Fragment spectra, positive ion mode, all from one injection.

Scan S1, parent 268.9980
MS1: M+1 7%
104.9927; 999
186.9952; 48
Likely salt cluster ion: C6H9O6Na4+. Confidence 0.97. RT = 1078 s Energy setting: 30.

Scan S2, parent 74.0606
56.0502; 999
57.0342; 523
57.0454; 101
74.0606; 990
Tentative composition C3H8NO+. Confidence 0.83. The spectrum may be mixed. RT = 1080 s Energy setting: 30.
Candidates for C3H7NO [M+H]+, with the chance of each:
- 2-aminoprop-2-en-1-ol, C=C(N)CO: 9%
- N-Methylacetamide, CNC(C)=O: 8%
- Propanamide, CCC(N)=O: 7%
- Aminoacetone, CC(=O)CN: 6%
- 3-aminoprop-2-en-1-ol, NC=CCO: 6%
- other: 64%
Fragment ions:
- 56.0502: C3H6N+ (loss of H2O)
- 57.0342: C3H5O+ (loss of NH3)
- 74.0606: C3H8NO+ precursor

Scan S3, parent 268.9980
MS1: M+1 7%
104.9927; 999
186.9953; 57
Likely salt cluster ion: C6H9O6Na4+. Confidence 0.97. RT = 1082 s Energy setting: 30.

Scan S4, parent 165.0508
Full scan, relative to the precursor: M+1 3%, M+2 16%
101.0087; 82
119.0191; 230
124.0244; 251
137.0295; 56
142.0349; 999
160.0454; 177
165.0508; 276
Likely magnesium adduct ion: MgC6H9N2O2+. Confidence 0.94. RT = 1083 s Energy setting: 30.

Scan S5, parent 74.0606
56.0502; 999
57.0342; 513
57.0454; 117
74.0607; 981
Tentative composition C3H8NO+. Confidence 0.83. The spectrum may be mixed. RT = 1084 s Energy setting: 30.
Candidates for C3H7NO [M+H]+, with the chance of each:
- 2-aminoprop-2-en-1-ol, C=C(N)CO: 9%
- N-Methylacetamide, CNC(C)=O: 8%
- Propanamide, CCC(N)=O: 7%
- Aminoacetone, CC(=O)CN: 6%
- 3-aminoprop-2-en-1-ol, NC=CCO: 6%
- other: 64%
Fragment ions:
- 56.0502: C3H6N+ (loss of H2O)
- 57.0342: C3H5O+ (loss of NH3)
- 74.0607: C3H8NO+ precursor

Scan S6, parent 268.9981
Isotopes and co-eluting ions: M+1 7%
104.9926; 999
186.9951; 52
Likely salt cluster ion: C6H9O6Na4+. Confidence 0.97. RT = 1086 s Energy setting: 30.

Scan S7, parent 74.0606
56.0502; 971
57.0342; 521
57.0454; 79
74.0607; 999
Tentative composition C3H8NO+. Confidence 0.83. The spectrum may be mixed. RT = 1088 s Energy setting: 30.
Candidates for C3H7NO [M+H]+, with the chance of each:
- 2-aminoprop-2-en-1-ol, C=C(N)CO: 9%
- N-Methylacetamide, CNC(C)=O: 8%
- Propanamide, CCC(N)=O: 7%
- Aminoacetone, CC(=O)CN: 6%
- 3-aminoprop-2-en-1-ol, NC=CCO: 6%
- other: 64%
Fragment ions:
- 56.0502: C3H6N+ (loss of H2O)
- 57.0342: C3H5O+ (loss of NH3)
- 74.0607: C3H8NO+ precursor

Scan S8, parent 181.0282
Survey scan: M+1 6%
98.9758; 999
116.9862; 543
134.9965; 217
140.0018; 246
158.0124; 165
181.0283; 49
Likely calcium adduct ion: CaC6H9N2O2+. Confidence 0.89. RT = 1090 s Energy setting: 30.

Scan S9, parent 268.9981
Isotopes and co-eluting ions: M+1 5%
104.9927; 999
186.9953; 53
Likely salt cluster ion: C6H9O6Na4+. Confidence 0.97. RT = 1090 s Energy setting: 30.

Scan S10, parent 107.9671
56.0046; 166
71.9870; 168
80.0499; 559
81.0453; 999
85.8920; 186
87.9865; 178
No confident formula. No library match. RT = 1091 s Energy setting: 30.

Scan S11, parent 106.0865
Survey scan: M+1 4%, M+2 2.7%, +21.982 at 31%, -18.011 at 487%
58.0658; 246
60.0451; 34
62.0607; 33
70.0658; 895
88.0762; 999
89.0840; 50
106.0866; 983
Tentatively Diethanolamine, OCCNCCO (C4H11NO2, [M+H]+). Confidence 0.62. RT = 1091 s Energy setting: 30.
Candidates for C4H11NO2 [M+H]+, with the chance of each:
- Diethanolamine, OCCNCCO: 62%
- other: 38%
Fragment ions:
- 58.0658: C3H8N+ (loss of CH4O2)
- 70.0658: C4H8N+ (loss of 2 H2O)
- 88.0762: C4H10NO+ (loss of H2O)
- 106.0866: C4H12NO2+ precursor

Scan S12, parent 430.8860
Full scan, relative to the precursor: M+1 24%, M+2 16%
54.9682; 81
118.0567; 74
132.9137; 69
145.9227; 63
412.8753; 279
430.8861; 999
Likely inorganic or metal-containing ion. Confidence 0.65. RT = 1093 s Energy setting: 30.

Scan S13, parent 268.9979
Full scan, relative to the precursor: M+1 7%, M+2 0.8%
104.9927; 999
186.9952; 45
Likely salt cluster ion: C6H9O6Na4+. Confidence 0.97. RT = 1094 s Energy setting: 30.

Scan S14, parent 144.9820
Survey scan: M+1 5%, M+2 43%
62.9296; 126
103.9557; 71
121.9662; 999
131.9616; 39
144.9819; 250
Likely inorganic or metal-containing ion. Confidence 0.80. RT = 1097 s Energy setting: 30.

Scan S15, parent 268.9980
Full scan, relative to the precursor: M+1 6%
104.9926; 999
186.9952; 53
Likely salt cluster ion: C6H9O6Na4+. Confidence 0.97. RT = 1098 s Energy setting: 30.

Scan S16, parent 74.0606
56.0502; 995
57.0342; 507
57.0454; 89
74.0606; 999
Tentative composition C3H8NO+. Confidence 0.83. The spectrum may be mixed. RT = 1098 s Energy setting: 30.
Candidates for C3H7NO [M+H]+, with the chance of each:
- 2-aminoprop-2-en-1-ol, C=C(N)CO: 9%
- N-Methylacetamide, CNC(C)=O: 8%
- Propanamide, CCC(N)=O: 7%
- Aminoacetone, CC(=O)CN: 6%
- 3-aminoprop-2-en-1-ol, NC=CCO: 6%
- other: 64%
Fragment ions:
- 56.0502: C3H6N+ (loss of H2O)
- 57.0342: C3H5O+ (loss of NH3)
- 74.0606: C3H8NO+ precursor

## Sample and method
Species: Mus musculus
MS platform: Thermo Q Exactive HF-X Orbitrap
Extract: acetonitrile/methanol/water 4/4/2
Material: Liver
Method: HILIC positive mode
Genotype: wild type
Treatment: fed (control)
Sample: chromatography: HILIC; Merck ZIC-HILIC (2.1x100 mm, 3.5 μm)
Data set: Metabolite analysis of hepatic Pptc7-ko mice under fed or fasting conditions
